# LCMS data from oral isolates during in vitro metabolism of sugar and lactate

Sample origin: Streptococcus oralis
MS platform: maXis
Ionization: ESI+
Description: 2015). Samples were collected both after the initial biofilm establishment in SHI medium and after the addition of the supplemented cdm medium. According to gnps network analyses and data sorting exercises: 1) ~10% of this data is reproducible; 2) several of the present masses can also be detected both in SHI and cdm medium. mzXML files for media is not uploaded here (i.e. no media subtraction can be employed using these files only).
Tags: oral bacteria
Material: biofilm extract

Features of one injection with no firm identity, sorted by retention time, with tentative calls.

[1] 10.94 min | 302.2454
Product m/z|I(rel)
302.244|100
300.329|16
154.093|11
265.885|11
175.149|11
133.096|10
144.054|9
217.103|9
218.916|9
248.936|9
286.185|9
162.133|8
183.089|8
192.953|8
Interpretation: Best ion formula, uncertain: C18H33NNaO+. Another ion of the same compound would help confirm this.

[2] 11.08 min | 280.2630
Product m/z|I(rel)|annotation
263.235|100|C18H31O+ (loss of NH3)
245.226|55|C18H29+ (loss of H2O + NH3)
280.261|48|C18H34NO+ (precursor)
246.236|26|
196.169|18|C12H22NO+ (loss of C6H12)
193.158|18|C13H21O+ (loss of C5H13N)
109.102|17|C8H13+ (loss of C10H21NO)
149.133|17|C11H17+ (loss of C7H17NO)
264.238|15|
179.182|14|
151.148|12|C11H19+ (loss of C7H15NO)
198.190|12|
156.139|12|C9H18NO+ (loss of C9H16)
232.963|12|
Interpretation: A weak lead: FA 18:2 amide, C18H33NO, [M+H]+. Confidence 0.61.

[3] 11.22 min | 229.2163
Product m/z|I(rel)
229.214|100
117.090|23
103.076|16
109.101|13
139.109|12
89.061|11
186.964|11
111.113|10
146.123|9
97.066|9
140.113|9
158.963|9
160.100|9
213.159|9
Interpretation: Best ion formula, uncertain: C14H29O2+.

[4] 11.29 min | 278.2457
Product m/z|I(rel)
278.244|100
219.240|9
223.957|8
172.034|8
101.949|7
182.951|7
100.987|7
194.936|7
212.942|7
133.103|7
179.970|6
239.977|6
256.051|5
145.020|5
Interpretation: Best ion formula, uncertain: C16H33NNaO+. Another ion of the same compound would help confirm this.

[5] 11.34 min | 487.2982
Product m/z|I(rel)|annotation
375.170|100|C21H28O4P+ (loss of C8H16)
263.046|96|
431.233|87|C25H36O4P+ (loss of C4H8)
319.109|84|C17H20O4P+ (loss of C12H24)
487.298|45|C29H44O4P+ (precursor)
432.238|31|
376.171|28|
320.111|22|
264.048|17|
377.180|6|
433.235|4|
337.117|4|
147.118|4|
184.084|3|
Interpretation: [M+H]+ of C29H43O4P; best candidate, uncertain: CC(C)(C)c1cc2c(c(C(C)(C)C)c1)OP(=O)(O)Oc1c(cc(C(C)(C)C)cc1C(C)(C)C)C2. Confidence 0.56.
Candidates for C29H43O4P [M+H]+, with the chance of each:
  0.56 CC(C)(C)c1cc2c(c(C(C)(C)C)c1)OP(=O)(O)Oc1c(cc(C(C)(C)C)cc1C(C)(C)C)C2
  0.03 COP1(=O)Oc2c(cc(C(C)(C)C)cc2C(C)(C)C)-c2cc(C(C)(C)C)cc(C(C)(C)C)c2O1
  0.03 CC(C)(C)c1cc(C(C)(C)C)c2cc1Cc1cc(c(C(C)(C)C)cc1C(C)(C)C)OP(=O)(O)O2
  0.38 other

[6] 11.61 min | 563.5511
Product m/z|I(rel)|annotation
282.279|100|C18H36NO+
283.279|29|
265.251|15|C18H33O+
125.134|10|
97.099|9|C7H13+
128.106|9|C7H14NO+
139.110|8|C9H15O+
177.165|7|C13H21+
247.242|7|C18H31+
135.114|5|C5H15N2O2+
401.256|5|
205.189|5|C10H25N2O2+
111.076|5|
226.224|5|
Interpretation: The ion is C36H71N2O2+. This scan alone may not settle the call. Confidence 0.95.

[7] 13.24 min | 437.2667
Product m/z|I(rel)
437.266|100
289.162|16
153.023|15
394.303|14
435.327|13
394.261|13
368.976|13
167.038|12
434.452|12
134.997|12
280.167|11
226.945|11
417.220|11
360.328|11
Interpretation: Best ion formula, uncertain: C26H38NaO4+. Another ion of the same compound would help confirm this. Some main peaks are unassigned, so the spectrum may be mixed.

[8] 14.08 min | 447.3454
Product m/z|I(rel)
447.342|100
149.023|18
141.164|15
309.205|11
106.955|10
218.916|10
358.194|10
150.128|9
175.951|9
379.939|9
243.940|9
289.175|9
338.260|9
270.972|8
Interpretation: The ion is C28H47O4+. This scan alone may not settle the call.

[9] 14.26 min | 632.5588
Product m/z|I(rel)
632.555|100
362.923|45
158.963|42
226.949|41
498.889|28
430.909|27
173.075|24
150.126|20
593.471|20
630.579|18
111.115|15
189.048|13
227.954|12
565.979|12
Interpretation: Best ion formula, uncertain: C38H75NNaO4+. Another ion of the same compound would help confirm this. Some main peaks are unassigned, so the spectrum may be mixed.
